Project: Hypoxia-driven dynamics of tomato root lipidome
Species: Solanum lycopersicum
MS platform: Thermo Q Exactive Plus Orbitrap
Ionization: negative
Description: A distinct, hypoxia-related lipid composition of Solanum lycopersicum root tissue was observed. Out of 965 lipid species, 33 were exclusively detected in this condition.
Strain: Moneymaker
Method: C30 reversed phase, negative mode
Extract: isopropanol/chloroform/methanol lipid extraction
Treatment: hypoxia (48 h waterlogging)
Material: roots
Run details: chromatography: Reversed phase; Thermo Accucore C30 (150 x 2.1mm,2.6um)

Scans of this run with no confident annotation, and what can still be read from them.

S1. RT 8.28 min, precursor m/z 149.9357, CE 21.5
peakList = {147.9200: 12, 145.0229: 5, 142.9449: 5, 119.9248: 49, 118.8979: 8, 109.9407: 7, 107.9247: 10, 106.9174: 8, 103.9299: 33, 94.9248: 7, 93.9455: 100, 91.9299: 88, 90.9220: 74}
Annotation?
Reads as inorganic or metal-containing ion. Estimated probability 0.80.

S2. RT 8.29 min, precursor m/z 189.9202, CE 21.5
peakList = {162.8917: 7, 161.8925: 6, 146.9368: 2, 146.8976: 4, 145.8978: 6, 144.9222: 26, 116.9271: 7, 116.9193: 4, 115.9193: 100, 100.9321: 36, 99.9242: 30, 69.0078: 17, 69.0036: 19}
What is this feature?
Reads as inorganic or metal-containing ion. Estimated probability 0.80.

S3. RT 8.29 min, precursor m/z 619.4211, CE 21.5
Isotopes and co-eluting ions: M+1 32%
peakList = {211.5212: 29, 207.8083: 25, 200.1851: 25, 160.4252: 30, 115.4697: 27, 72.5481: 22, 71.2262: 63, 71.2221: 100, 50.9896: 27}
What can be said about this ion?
Best ion formula, uncertain: C36H59O8-. Some main peaks are unassigned, so the spectrum may be mixed.

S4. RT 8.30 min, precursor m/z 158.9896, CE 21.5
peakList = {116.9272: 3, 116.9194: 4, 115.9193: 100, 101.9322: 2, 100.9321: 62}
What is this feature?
Reads as inorganic or metal-containing ion. Estimated probability 0.80. The spectrum may be mixed.

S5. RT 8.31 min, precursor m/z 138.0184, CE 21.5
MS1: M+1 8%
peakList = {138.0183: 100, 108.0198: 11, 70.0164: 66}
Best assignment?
Reads as inorganic or metal-containing ion. This scan alone may not settle the call. Estimated probability 0.78.

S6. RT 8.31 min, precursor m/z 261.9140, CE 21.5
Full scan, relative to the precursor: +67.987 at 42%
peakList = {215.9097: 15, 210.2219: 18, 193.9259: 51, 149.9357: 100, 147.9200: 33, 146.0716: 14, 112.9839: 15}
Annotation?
Reads as inorganic or metal-containing ion. Estimated probability 0.80.

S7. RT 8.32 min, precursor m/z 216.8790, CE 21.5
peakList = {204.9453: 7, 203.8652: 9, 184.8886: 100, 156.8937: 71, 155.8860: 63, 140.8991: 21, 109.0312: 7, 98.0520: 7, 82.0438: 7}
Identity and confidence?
Reads as inorganic or metal-containing ion. Estimated probability 0.80.

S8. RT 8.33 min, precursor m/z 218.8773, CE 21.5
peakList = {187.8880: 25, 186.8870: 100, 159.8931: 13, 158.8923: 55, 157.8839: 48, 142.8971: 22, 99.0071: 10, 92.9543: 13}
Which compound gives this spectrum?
Reads as inorganic or metal-containing ion. Estimated probability 0.80.

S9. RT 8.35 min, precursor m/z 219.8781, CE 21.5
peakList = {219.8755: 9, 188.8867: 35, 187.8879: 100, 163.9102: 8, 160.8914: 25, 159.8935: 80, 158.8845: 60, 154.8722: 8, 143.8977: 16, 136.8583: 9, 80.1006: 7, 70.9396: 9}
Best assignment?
Reads as inorganic or metal-containing ion. Estimated probability 0.80.

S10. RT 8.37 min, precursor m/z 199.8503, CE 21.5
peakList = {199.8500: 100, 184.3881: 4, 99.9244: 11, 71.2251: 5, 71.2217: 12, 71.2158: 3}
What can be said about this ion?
Reads as inorganic or metal-containing ion. This scan alone may not settle the call. Estimated probability 0.78.

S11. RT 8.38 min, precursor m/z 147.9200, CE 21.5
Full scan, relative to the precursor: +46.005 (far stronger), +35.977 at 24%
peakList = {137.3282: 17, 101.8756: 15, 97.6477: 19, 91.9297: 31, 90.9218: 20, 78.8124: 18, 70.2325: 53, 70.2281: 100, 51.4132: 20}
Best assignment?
Reads as inorganic or metal-containing ion. This scan alone may not settle the call. Estimated probability 0.78.

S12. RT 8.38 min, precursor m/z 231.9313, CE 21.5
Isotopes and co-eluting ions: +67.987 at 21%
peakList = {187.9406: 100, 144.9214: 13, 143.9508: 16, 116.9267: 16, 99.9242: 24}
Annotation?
Reads as inorganic or metal-containing ion. Estimated probability 0.65.

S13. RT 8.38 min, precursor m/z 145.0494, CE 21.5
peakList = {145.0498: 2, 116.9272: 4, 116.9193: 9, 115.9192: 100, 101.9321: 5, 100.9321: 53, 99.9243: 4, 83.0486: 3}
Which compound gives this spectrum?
Reads as inorganic or metal-containing ion. Estimated probability 0.80. The spectrum may be mixed.

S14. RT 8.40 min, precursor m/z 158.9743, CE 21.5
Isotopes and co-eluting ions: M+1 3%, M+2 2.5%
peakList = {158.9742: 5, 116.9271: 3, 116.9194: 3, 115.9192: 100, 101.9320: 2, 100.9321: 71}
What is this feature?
Reads as inorganic or metal-containing ion. Estimated probability 0.80.

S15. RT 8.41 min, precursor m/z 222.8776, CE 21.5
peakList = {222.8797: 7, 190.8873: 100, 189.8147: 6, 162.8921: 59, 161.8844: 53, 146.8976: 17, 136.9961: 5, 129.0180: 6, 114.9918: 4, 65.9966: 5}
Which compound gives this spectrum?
Reads as inorganic or metal-containing ion. Estimated probability 0.80.
